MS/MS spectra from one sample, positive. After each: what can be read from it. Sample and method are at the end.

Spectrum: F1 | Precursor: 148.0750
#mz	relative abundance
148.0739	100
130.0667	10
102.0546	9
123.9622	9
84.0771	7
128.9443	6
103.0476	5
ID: Ion formula probably C9H10NO+. RT 62 s.

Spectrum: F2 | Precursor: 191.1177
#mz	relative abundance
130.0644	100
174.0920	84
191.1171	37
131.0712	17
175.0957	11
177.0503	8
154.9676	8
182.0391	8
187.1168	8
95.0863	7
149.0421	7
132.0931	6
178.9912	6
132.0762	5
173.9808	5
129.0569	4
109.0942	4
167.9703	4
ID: Ion formula probably C11H15N2O+. This scan alone may not settle the call. (p = 0.77). RT 65 s.
Fragment ions: m/z 191.1171 C11H15N2O+ (precursor); m/z 130.0644 C9H8N+ (loss of C2H7NO); m/z 95.0863 C7H11+ (loss of C4H4N2O)

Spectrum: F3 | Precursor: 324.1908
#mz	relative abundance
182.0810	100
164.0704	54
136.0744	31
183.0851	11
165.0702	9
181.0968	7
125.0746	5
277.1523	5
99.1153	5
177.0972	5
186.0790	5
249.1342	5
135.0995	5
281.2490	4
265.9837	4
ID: Ion formula probably C16H26N3O4+. (p = 0.76). RT 67 s.
Fragment ions: m/z 277.1523 C15H21N2O3+ (loss of CH5NO); m/z 182.0810 C9H12NO3+ (loss of C7H14N2O); m/z 181.0968 C9H13N2O2+ (loss of C7H13NO2); m/z 165.0702 C13H9+ (loss of C3H17N3O4); m/z 164.0704 C9H10NO2+ (loss of C7H16N2O2); m/z 136.0744 C8H10NO+ (loss of C8H16N2O3); m/z 99.1153 C7H15+

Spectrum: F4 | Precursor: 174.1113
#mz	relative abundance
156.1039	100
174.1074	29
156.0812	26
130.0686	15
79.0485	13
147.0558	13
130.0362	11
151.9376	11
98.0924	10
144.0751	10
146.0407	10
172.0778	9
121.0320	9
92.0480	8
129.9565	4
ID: The ion is C8H16NO3+. This scan alone may not settle the call. RT 72 s.

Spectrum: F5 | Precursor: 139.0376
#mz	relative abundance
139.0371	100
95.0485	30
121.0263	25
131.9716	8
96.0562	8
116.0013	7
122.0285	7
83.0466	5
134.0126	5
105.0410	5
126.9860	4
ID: The ion is C7H7O3+. This scan alone may not settle the call. RT 73 s.

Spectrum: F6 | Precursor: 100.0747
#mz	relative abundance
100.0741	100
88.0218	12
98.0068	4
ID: Ion formula probably C5H10NO+. This scan alone may not settle the call. RT 76 s.

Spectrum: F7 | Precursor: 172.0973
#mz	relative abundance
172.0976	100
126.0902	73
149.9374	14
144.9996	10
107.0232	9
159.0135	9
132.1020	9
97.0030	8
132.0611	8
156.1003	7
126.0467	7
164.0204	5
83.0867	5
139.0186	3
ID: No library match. Tentative formulas, best first: C8H14NO3+, score 0.79. The first would be C8H13NO3 as [M+H]+. Neutral losses: CH2O2 to 126.0902. Fragments with one fitting formula: 132.1020 C6H14NO2+. RT 122 s.

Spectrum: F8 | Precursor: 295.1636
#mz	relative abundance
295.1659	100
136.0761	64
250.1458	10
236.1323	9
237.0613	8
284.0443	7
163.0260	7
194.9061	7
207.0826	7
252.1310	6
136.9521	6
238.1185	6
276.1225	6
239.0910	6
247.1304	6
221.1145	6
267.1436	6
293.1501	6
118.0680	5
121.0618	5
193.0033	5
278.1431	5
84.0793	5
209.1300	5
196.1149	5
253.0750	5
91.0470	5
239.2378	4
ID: Likely formula C15H22N2O4 ([M+H]+, ion C15H23N2O4+). Class: Carboxylic acids and derivatives. This scan alone may not settle the call. (p = 0.90). RT 123 s.
Fragment ions: m/z 295.1659 C15H23N2O4+ (precursor); m/z 221.1145 C13H17O3+ (loss of C2H6N2O); m/z 136.0761 C8H10NO+ (loss of C7H13NO3); m/z 84.0793 C5H10N+

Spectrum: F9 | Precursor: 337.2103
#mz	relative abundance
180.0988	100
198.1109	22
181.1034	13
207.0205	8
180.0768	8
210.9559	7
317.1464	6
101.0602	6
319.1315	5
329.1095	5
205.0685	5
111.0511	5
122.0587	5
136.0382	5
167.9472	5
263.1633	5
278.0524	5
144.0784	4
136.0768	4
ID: Ion formula probably C16H30N2NaO4+. (p = 0.77). RT 127 s.
Fragment ions: m/z 263.1633 C16H23O3+ (loss of H7N2NaO); m/z 198.1109 C10H16NO3+ (loss of C6H14NNaO); m/z 180.0988 C8H15NNaO2+ (loss of C8H15NO2); m/z 144.0784 C8H11NNa+ (loss of C8H19NO4); m/z 136.0382 C7H6NO2+; m/z 122.0587 C7H8NO+; m/z 111.0511 C3H8N2NaO+; m/z 101.0602 C5H9O2+

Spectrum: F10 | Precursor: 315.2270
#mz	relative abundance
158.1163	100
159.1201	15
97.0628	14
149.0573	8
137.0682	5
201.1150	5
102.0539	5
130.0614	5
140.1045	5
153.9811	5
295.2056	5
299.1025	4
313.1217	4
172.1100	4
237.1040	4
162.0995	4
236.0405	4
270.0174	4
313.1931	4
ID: Ion formula probably C16H31N2O4+. Another ion of the same compound would help confirm this. (p = 0.75). RT 129 s.
Fragment ions: m/z 172.1100 C12H14N+ (loss of C4H17NO4); m/z 158.1163 C8H16NO2+ (loss of C8H15NO2); m/z 102.0539 C4H8NO2+

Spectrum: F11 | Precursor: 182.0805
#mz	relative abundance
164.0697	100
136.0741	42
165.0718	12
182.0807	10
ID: Likely formula C9H11NO3 ([M+H]+, ion C9H12NO3+). This scan alone may not settle the call. (p = 0.84). RT 133 s.
Fragment ions: m/z 182.0807 C9H12NO3+ (precursor); m/z 164.0697 C9H10NO2+ (loss of H2O); m/z 136.0741 C8H10NO+ (loss of CH2O2)

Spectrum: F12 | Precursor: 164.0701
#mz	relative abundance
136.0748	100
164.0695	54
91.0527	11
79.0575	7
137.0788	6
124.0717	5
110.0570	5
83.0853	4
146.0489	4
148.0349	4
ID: The ion is C9H10NO2+. This scan alone may not settle the call. (p = 0.92). RT 133 s.
Fragment ions: m/z 164.0695 C9H10NO2+ (precursor); m/z 136.0748 C8H10NO+ (loss of CO); m/z 91.0527 C7H7+ (loss of C2H3NO2)

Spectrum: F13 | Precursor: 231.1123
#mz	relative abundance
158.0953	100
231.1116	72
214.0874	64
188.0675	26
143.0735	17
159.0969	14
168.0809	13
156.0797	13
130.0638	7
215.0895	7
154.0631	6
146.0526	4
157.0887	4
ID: [M+H]+ of C13H14N2O2, probably Tetrahydroharman-3-carboxylic acid, CC1NC(C(=O)O)Cc2c1[nH]c1ccccc21. Class: Harmala alkaloids. This scan alone may not settle the call. (p = 0.80). RT 135 s.
Fragment ions: m/z 231.1116 C13H15N2O2+ (precursor); m/z 168.0809 C12H10N+ (loss of CH5NO2); m/z 158.0953 C11H12N+ (loss of C2H3NO2); m/z 156.0797 C11H10N+ (loss of C2H5NO2); m/z 154.0631 C11H8N+ (loss of C2H7NO2); m/z 130.0638 C9H8N+ indolylmethyl (quinolinium)
Candidates for C13H14N2O2 [M+H]+, with the chance of each: Tetrahydroharman-3-carboxylic acid, CC1NC(C(=O)O)Cc2c1[nH]c1ccccc21, p=80%; other, p=20%

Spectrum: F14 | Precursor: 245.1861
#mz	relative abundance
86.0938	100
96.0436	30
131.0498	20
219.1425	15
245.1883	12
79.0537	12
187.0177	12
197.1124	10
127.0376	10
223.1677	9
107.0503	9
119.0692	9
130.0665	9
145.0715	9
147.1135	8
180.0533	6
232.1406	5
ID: The ion is C12H25N2O3+. This scan alone may not settle the call. RT 135 s.

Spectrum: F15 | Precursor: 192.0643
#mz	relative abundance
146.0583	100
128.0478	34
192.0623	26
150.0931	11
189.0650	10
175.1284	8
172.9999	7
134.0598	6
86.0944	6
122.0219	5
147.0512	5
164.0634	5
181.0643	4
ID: Likely formula C10H9NO3 ([M+H]+, ion C10H10NO3+). (p = 0.70). RT 137 s.
Fragment ions: m/z 192.0623 C10H10NO3+ (precursor); m/z 146.0583 C9H8NO+ (loss of CH2O2); m/z 134.0598 C8H8NO+ (loss of C2H2O2); m/z 128.0478 C9H6N+ (loss of CH2O2 + H2O); m/z 122.0219 C6H4NO2+ (loss of C4H6O)
Candidates for C10H9NO3 [M+H]+, with the chance of each: (2-oxo-2,3-dihydro-1H-indol-3-yl)acetic acid, O=C(O)CC1C(O)=Nc2ccccc21, p=9%; 2-(3-hydroxy-2H-isoindol-1-yl)acetic acid, O=C(O)Cc1[nH]c(O)c2ccccc12, p=4%; other, p=87%

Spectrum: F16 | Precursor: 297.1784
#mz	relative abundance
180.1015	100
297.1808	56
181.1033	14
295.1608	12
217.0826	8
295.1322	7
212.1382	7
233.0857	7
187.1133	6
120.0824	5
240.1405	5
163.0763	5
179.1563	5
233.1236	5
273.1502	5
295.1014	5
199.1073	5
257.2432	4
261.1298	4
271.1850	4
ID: Likely formula C15H24N2O4 ([M+H]+, ion C15H25N2O4+). This scan alone may not settle the call. (p = 0.74). RT 141 s.
Fragment ions: m/z 297.1808 C15H25N2O4+ (precursor); m/z 199.1073 C9H15N2O3+ (loss of C6H10O); m/z 180.1015 C10H14NO2+ (loss of C5H11NO2)

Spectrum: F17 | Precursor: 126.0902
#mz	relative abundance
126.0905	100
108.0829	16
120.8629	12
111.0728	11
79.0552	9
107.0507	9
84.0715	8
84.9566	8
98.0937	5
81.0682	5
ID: Ion formula probably C7H12NO+. This scan alone may not settle the call. RT 142 s.

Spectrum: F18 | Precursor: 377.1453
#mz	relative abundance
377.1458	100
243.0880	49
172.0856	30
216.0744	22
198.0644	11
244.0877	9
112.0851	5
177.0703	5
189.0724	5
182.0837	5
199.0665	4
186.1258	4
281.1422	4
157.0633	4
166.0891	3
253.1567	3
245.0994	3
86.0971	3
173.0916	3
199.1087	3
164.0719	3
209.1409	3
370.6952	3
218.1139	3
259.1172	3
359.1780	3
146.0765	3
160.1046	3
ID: [M+H]+ of C17H20N4O6, probably Riboflavin, Cc1cc2nc3c(=O)[nH]c(=O)nc-3n(CC(O)C(O)C(O)CO)c2cc1C. Class: Pteridines and derivatives. (p = 0.80). RT 143 s.
Fragment ions: m/z 377.1458 C17H21N4O6+ (precursor); m/z 245.0994 C11H17O6+ (loss of C6H4N4); m/z 216.0744 C11H10N3O2+ (loss of C6H11NO4); m/z 198.0644 C11H8N3O+ (loss of C6H13NO5); m/z 186.1258 C13H16N+ (loss of C4H5N3O6); m/z 177.0703 C14H9+; m/z 172.0856 C10H10N3+; m/z 157.0633 C11H9O+; m/z 112.0851 C5H10N3+; m/z 86.0971 C5H12N+
Candidates for C17H20N4O6 [M+H]+, with the chance of each: Riboflavin, Cc1cc2nc3c(=O)[nH]c(=O)nc-3n(CC(O)C(O)C(O)CO)c2cc1C, p=80%; Cc1ccc2c(nc3c(=O)[nH]c(=O)nc-3n2CC(O)C(O)C(O)CO)c1C, p=6%; Cc1cc2nc3[nH]c(=O)n(CC(O)C(O)C(O)CO)c(=O)c3nc2cc1C, p=5%; Cc1ccc2nc3c(=O)[nH]c(=O)nc-3n(CC(O)C(O)C(O)CO)c2c1C, p=3%; other, p=6%

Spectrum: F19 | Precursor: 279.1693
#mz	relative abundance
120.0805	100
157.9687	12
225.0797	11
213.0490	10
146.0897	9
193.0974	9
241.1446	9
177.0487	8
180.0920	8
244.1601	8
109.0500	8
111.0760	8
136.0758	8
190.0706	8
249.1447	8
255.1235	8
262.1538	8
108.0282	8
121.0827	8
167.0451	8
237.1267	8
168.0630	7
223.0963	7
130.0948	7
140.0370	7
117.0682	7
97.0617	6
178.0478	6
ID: Likely formula C15H22N2O3 ([M+H]+, ion C15H23N2O3+). (p = 0.80). RT 144 s.
Fragment ions: m/z 193.0974 C10H13N2O2+ (loss of C5H10O); m/z 178.0478 C9H8NO3+ (loss of C6H15N); m/z 167.0451 C7H7N2O3+ (loss of C8H16); m/z 136.0758 C8H10NO+ (loss of C7H13NO2); m/z 120.0805 C8H10N+ (loss of C7H13NO3); m/z 117.0682 C9H9+ (loss of C6H14N2O3)

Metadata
Sample origin: Homo sapiens
Acquired on: maXis
Sample: clinical group: liver cirrhosis; material: feces; extract: methanol-water (1:1); method: reverse phase C18, ESI positive, maXis II
Study: twin study
Tags: fecal, NAFLD, twins
MassIVE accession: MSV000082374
